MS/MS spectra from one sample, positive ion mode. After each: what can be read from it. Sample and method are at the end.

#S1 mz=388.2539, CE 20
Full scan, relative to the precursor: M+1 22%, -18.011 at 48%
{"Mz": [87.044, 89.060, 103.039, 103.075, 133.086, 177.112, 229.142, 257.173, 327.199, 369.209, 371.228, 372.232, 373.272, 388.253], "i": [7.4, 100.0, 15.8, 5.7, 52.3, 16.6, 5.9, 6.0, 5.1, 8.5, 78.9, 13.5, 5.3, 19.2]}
Likely Octaethylene glycol, OCCOCCOCCOCCOCCOCCOCCOCCO (C16H34O9, [M+NH4]+). Class: Organooxygen compounds. It comes off at 158 s.
Fragment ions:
- 388.253 C16H38NO9+ (precursor)
- 371.228 C16H35O9+ (NH3 lost)
- 327.199 C14H31O8+ (piece *OCCOCCOCCOCCOCCOCCOCCO)
- 257.173 C14H25O4+ (C2H13NO5 lost)
- 177.112 C8H17O4+ (piece *CCOCCOCCOCCO)
- 133.086 C6H13O3+ (piece *CCOCCOCCO)
- 103.075 C5H11O2+
- 103.039 C4H7O3+
- 89.060 C4H9O2+ (piece *CCOCCO)
- 87.044 C4H7O2+
Possible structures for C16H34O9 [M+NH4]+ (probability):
- Octaethylene glycol, OCCOCCOCCOCCOCCOCCOCCOCCO (0.90)
- none of these (0.10)

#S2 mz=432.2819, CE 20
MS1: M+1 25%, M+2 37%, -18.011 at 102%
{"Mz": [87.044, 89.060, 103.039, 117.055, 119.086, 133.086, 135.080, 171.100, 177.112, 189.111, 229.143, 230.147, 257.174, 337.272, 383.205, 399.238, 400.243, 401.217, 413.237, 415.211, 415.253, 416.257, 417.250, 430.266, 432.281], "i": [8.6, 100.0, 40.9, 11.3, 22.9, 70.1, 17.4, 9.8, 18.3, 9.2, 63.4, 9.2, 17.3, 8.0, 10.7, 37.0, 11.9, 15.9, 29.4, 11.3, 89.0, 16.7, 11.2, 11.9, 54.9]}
Likely Nonaethylene glycol, OCCOCCOCCOCCOCCOCCOCCOCCOCCO (C18H38O10, [M+NH4]+). It comes off at 160 s.
Fragment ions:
- 432.281 C18H42NO10+ (precursor)
- 415.253 C18H39O10+ (NH3 lost)
- 229.143 C12H21O4+
- 189.111 C9H17O4+
- 177.112 C8H17O4+ (piece *CCOCCOCCOCCO)
- 171.100 C9H15O3+
- 135.080 C9H11O+
- 133.086 C6H13O3+ (piece *CCOCCOCCO)
- 119.086 C9H11+
- 117.055 C5H9O3+
- 103.039 C4H7O3+
- 89.060 C4H9O2+ (piece *CCOCCO)
- 87.044 C4H7O2+
Possible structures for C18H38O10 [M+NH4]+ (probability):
- Nonaethylene glycol, OCCOCCOCCOCCOCCOCCOCCOCCOCCO (0.76)
- none of these (0.24)

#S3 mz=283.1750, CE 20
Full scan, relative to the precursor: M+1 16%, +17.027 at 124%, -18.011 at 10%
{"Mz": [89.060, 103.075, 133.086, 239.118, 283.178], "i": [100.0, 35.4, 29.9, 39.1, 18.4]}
Tentatively Hexaethylene glycol, OCCOCCOCCOCCOCCOCCO (C12H26O7, [M+H]+). Class: Organooxygen compounds. It comes off at 161 s.
Fragment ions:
- 283.178 C12H27O7+ (precursor)
- 133.086 C6H13O3+ (C6H14O4 lost)
- 103.075 C5H11O2+ (C7H16O5 lost)
- 89.060 C4H9O2+ (C8H18O5 lost)
Possible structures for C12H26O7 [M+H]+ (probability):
- Hexaethylene glycol, OCCOCCOCCOCCOCCOCCO (0.68)
- none of these (0.32)

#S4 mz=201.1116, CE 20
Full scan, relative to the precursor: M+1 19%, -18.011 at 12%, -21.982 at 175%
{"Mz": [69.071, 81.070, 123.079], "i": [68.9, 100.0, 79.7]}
Best ion formula, uncertain: C10H17O4+. It comes off at 163 s.
Fragment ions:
- 123.079 C8H11O+ (C2H6O3 lost)
- 81.070 C6H9+ (C4H8O4 lost)
- 69.071 C5H9+ (C5H8O4 lost)
Possible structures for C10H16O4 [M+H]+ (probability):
- (5-acetyloxy-3-methylpent-3-enyl) acetate, CC(=O)OCC=C(C)CCOC(C)=O (0.22)
- dimethyl 2-cyclopentylpropanedioate, COC(=O)C(C(=O)OC)C1CCCC1 (0.06)
- CC1(C)OC2CCC3(CO3)C(O)C2O1 (0.06)
- CCC(C)C(O)C1=C(C)C(O)OC1=O (0.05)
- none of these (0.61)

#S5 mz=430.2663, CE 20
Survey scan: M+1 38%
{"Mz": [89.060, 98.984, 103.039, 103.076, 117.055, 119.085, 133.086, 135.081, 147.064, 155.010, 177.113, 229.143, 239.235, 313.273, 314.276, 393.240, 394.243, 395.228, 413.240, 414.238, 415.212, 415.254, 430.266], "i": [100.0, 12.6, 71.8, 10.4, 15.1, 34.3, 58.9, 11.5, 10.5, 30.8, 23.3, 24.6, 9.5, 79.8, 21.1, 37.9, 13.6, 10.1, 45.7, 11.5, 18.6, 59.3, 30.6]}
Best ion formula, uncertain: C18H40NO10+. The call may need more than this one scan. It comes off at 163 s.
Fragment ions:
- 430.266 C18H40NO10+ (precursor)
- 413.240 C18H37O10+ (NH3 lost)
- 395.228 C18H35O9+ (H2O + NH3 lost)
- 239.235 C16H31O+ (C2H9NO9 lost)
- 229.143 C12H21O4+
- 177.113 C8H17O4+
- 147.064 C6H11O4+
- 135.081 C9H11O+
- 133.086 C6H13O3+
- 119.085 C9H11+
- 117.055 C5H9O3+
- 103.076 C5H11O2+
- 103.039 C4H7O3+
- 89.060 C4H9O2+

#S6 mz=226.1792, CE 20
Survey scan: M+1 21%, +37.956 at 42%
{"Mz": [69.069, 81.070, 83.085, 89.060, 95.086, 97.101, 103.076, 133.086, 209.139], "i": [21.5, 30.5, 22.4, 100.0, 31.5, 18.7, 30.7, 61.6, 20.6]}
Best ion formula, uncertain: C13H24NO2+. It comes off at 163 s.
Fragment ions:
- 103.076 C5H11O2+ (C8H13N lost)
- 97.101 C7H13+ (C6H11NO2 lost)
- 95.086 C7H11+ (C6H13NO2 lost)
- 83.085 C6H11+ (C7H13NO2 lost)
- 81.070 C6H9+ (C7H15NO2 lost)
- 69.069 C5H9+ (C8H15NO2 lost)

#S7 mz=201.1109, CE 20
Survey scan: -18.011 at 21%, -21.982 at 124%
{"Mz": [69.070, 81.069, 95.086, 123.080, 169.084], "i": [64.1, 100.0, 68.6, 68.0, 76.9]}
C10H17O4+; most likely C10H16O4 as [M+H]+. No structure assigned. A better scan would help confirm this. It comes off at 166 s.
Fragment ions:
- 123.080 C8H11O+ (C2H6O3 lost)
- 95.086 C7H11+ (C3H6O4 lost)
- 81.069 C6H9+ (C4H8O4 lost)
- 69.070 C5H9+ (C5H8O4 lost)

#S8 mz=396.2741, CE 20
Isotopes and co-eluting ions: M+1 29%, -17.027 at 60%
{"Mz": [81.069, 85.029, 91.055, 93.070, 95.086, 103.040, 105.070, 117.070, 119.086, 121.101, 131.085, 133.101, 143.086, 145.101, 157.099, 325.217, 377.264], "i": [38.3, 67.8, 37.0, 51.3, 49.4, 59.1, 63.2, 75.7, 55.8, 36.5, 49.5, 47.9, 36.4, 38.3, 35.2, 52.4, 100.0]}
C22H38NO5+; most likely C22H34O5 as [M+NH4]+. No structure assigned. A better scan would help confirm this. It comes off at 166 s.
Fragment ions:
- 325.217 C22H29O2+ (H9NO3 lost)
- 157.099 C12H13+
- 145.101 C11H13+
- 143.086 C11H11+
- 133.101 C10H13+
- 131.085 C10H11+
- 121.101 C9H13+
- 119.086 C9H11+
- 117.070 C9H9+
- 105.070 C8H9+
- 103.040 C4H7O3+
- 95.086 C7H11+
- 93.070 C7H9+
- 91.055 C7H7+
- 85.029 C4H5O2+
- 81.069 C6H9+

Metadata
Organism or sample type: Homo sapiens
Mass spectrometer: Bruker Impact II QqTOF
Study design: Serum metabolomics of adults with NAFLD-related cirrhosis, grouped as compensated or decompensated at baseline. The study asks whether serum metabolic signatures support gut microbial signatures of hepatic decompensation.
Clinical group: compensated NAFLD-related cirrhosis
Method: HILIC; SeQuant ZIC-pHILIC Column; Bruker Impact II QqTOF
Material: serum
Sample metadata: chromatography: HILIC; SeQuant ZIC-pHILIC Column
Study: Cirrhosis-related metabolomics study
Repository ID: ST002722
